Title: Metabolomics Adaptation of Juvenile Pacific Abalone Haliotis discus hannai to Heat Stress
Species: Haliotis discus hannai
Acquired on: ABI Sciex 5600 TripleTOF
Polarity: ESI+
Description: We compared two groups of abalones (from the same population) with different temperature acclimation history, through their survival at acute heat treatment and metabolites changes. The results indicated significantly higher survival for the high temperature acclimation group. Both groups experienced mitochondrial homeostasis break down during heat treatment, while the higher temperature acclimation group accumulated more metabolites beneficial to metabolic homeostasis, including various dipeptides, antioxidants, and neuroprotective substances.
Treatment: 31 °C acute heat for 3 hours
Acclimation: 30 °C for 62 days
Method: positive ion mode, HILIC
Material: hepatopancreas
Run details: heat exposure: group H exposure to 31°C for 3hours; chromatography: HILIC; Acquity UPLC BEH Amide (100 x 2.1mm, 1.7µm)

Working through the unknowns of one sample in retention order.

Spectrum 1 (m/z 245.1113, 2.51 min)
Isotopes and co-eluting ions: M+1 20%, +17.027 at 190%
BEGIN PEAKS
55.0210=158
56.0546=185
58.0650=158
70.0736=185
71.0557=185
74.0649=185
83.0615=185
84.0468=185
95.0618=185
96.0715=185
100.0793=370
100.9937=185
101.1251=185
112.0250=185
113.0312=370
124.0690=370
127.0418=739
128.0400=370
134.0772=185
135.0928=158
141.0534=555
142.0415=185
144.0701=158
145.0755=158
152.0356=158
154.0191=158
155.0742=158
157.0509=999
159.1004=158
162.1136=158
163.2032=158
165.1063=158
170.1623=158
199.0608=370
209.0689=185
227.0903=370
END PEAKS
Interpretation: Low-mass fragments fit 95.0618 C5H7N2+, 83.0615 C4H7N2+, 58.0650 C3H8N+. Formula: undetermined. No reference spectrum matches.

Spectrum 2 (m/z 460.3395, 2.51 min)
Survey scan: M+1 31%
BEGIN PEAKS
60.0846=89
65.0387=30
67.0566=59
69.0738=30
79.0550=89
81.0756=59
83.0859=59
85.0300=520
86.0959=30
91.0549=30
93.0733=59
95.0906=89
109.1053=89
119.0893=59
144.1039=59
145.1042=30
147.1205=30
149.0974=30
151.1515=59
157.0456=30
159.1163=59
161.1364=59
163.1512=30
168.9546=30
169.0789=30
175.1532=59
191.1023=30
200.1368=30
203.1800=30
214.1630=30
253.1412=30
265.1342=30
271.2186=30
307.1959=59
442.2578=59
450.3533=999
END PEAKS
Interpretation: Low-mass fragments fit 85.0300 C4H5O2+, 83.0859 C6H11+, 79.0550 C6H7+. Formula: undetermined. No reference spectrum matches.

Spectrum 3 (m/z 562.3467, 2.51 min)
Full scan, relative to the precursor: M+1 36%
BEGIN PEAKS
81.0718=70 C6H9+
85.0300=23
97.0976=23
107.0848=23
121.0757=23
125.0979=23
135.0830=23
189.1357=23
226.0580=23
284.1271=23
362.3221=23
364.3337=20
368.0042=20
369.2183=20
374.2386=20
377.1067=20
378.0597=20
383.2139=20
386.0912=20
387.2960=20
405.1945=20
415.0352=20
416.1065=20
416.2212=20
420.0199=23
421.1871=23
421.3226=999
423.3326=23
424.0384=23
460.1607=23
460.3446=70 C28H46NO4+
491.2098=23
502.2371=23
527.3274=23
544.2083=23
545.1331=23
END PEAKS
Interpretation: Tentative composition C28H53NO8P+.
